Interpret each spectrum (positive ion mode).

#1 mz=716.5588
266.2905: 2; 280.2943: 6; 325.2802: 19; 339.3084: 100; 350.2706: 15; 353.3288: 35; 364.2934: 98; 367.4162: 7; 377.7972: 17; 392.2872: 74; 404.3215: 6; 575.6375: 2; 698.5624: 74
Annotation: The ion is C40H79NO7P+. This scan alone may not settle the call. Much of the strong signal is not assigned to this ion. Retention 1354 s.

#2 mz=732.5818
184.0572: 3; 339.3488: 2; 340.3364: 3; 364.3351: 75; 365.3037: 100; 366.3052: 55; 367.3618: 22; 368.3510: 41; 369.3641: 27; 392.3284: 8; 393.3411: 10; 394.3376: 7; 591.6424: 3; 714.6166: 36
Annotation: Ion formula probably C41H81NO7P+. What was isolated is the M+2 isotope of that ion. Retention 1385 s.

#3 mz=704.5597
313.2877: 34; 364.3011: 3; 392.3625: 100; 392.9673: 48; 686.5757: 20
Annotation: Ion formula probably C39H79NO7P+. This scan alone may not settle the call. Retention 1384 s.

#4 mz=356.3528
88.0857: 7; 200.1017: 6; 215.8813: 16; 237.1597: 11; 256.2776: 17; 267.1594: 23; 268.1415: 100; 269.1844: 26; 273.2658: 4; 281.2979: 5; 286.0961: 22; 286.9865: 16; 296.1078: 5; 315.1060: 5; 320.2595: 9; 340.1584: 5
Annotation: The ion is C22H46NO2+. Much of the strong signal is not assigned to this ion. Retention 1380 s.

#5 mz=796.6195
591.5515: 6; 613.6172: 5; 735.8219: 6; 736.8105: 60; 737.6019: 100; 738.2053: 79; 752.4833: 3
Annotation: Ion formula probably C44H88NNaO7P+. This scan alone may not settle the call. Much of the strong signal is not assigned to this ion. Retention 1379 s.

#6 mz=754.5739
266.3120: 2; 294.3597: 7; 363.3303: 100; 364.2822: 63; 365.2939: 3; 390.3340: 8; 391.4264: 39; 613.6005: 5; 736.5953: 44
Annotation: Ion formula probably C43H81NO7P+. This scan alone may not settle the call. Much of the strong signal is not assigned to this ion. Retention 1354 s.

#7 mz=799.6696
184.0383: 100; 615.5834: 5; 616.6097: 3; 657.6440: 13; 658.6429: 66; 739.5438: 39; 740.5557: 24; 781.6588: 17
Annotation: Ion formula probably C46H92N2O6P+. Retention 1367 s.

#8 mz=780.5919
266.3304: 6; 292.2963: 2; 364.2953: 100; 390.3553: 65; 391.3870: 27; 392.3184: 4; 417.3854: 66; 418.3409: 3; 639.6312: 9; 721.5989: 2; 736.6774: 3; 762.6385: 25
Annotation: Ion formula probably C45H83NO7P+. Retention 1361 s.

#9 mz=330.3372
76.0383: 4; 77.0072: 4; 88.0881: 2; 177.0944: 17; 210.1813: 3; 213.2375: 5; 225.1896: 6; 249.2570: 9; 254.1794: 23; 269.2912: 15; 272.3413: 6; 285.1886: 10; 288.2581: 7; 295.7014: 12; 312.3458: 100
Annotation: Ion formula probably C20H44NO2+. Much of the strong signal is not assigned to this ion. Retention 1362 s.

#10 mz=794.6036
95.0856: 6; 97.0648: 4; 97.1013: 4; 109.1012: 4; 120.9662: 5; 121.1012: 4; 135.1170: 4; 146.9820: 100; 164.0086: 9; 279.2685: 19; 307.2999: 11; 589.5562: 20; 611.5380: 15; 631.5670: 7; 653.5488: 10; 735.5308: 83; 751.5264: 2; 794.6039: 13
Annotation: Tentatively the lipid PC O-36:2 (C44H86NO7P, [M+Na]+). (p = 0.64). Retention 1371 s.
Peak assignments: 95.0856: C7H11+ | 97.0648: C6H9O+ | 121.1012: C9H13+ | 146.9820: C2H5NaO4P+ | 164.0086: C2H8NNaO4P+ | 279.2685: C19H35O+ | 307.2999: C21H39O+ | 611.5380: C39H72NaO3+ | 735.5308: C41H77NaO7P+ loss of C3H9N | 794.6039: C44H86NNaO7P+ precursor

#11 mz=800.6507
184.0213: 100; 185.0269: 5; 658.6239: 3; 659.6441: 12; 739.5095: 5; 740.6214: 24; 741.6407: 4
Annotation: Ion formula probably C46H91NO7P+. This scan alone may not settle the call. Much of the strong signal is not assigned to this ion. Retention 1385 s.

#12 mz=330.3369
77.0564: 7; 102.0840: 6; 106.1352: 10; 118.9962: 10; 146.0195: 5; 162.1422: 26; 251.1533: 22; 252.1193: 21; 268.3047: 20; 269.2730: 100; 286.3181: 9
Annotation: The ion is C20H44NO2+. Retention 1382 s.

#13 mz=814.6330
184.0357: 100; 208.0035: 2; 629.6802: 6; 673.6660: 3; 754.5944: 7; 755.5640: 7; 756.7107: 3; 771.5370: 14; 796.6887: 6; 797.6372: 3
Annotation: Ion formula probably C46H89NO8P+. Retention 1366 s.

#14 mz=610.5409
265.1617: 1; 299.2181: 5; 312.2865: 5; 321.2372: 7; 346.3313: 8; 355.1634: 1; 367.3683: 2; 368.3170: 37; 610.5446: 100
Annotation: Ion formula probably C37H72NO5+. This scan alone may not settle the call. (p = 0.72). Retention 1369 s.
Peak assignments: 346.3313: C20H44NO3+ | 368.3170: C22H42NO3+ | 610.5446: C37H72NO5+ precursor

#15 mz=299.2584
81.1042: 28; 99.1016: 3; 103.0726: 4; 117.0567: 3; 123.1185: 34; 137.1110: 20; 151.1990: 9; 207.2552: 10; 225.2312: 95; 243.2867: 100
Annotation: The ion is C18H35O3+. This scan alone may not settle the call. Much of the strong signal is not assigned to this ion. Retention 1372 s.

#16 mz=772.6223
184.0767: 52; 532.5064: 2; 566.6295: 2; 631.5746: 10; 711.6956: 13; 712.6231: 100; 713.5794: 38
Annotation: Ion formula probably C44H87NO7P+. Retention 1383 s.

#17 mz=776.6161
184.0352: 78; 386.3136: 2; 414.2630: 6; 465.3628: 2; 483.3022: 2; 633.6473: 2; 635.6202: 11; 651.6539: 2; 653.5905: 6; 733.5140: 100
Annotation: Ion formula probably C43H87NO8P+. This scan alone may not settle the call. Much of the strong signal is not assigned to this ion. Retention 1354 s.

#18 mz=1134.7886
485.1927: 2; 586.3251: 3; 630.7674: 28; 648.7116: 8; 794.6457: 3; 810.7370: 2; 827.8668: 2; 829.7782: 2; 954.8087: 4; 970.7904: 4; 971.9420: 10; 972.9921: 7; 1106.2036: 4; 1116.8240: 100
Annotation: Ion formula probably C60H112NO18+. This scan alone may not settle the call. Much of the strong signal is not assigned to this ion. Retention 1373 s.

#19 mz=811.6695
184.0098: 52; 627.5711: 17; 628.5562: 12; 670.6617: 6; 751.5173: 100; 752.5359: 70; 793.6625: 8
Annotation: Ion formula probably C47H92N2O6P+. This scan alone may not settle the call. Much of the strong signal is not assigned to this ion. Retention 1358 s.

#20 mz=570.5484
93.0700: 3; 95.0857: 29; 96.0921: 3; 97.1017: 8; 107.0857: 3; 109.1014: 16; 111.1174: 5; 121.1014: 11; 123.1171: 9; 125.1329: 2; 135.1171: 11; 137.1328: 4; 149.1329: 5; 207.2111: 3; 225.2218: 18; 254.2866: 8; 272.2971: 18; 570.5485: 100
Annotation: Fragments with one fitting formula: 149.1329 C11H17+, 137.1328 C10H17+, 135.1171 C10H15+, 125.1329 C9H17+, 123.1171 C9H15+, 121.1014 C9H13+, 111.1174 C8H15+, 109.1014 C8H13+, 107.0857 C8H11+, 97.1017 C7H13+, 95.0857 C7H11+, 93.0700 C7H9+. Retention 1370 s.

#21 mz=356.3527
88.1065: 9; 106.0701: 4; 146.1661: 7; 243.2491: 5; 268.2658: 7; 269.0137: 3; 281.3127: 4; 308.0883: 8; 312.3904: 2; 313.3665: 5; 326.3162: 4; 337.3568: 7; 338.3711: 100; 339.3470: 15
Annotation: The ion is C22H46NO2+. Much of the strong signal is not assigned to this ion. Retention 1357 s.

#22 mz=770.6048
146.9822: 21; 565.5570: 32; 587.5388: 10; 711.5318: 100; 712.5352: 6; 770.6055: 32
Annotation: Ion C42H86NNaO7P+, likely [M+Na]+ of C42H86NO7P; structure open. (p = 0.87). Retention 1376 s.
Peak assignments: 146.9822: C2H5NaO4P+ | 565.5570: C37H73O3+ | 711.5318: C39H77NaO7P+ loss of C3H9N | 770.6055: C42H86NNaO7P+ precursor

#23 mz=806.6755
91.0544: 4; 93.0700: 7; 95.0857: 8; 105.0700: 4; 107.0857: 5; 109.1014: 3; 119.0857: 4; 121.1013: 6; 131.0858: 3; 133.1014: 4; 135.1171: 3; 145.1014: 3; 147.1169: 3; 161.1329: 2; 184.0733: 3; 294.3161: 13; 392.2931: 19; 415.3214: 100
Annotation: Fragments with one fitting formula: 121.1013 C9H13+, 107.0857 C8H11+, 95.0857 C7H11+, 93.0700 C7H9+. Retention 1380 s.

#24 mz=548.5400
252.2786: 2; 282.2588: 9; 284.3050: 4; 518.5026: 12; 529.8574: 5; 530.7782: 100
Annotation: The ion is C36H70NO2+. This scan alone may not settle the call. Much of the strong signal is not assigned to this ion. Retention 1353 s.

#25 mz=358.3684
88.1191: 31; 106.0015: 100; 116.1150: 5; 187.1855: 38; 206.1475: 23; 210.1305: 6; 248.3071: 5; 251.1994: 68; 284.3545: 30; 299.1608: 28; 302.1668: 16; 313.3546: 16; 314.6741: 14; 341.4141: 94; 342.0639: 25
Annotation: Ion formula probably C22H48NO2+. Retention 1363 s.

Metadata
Species: Homo sapiens
Instrument: LTQ Orbitrap Velos
Sample: time: 48 h; strain: HEK293T; treatment: empty vector control (PLVX); material: cells
Title: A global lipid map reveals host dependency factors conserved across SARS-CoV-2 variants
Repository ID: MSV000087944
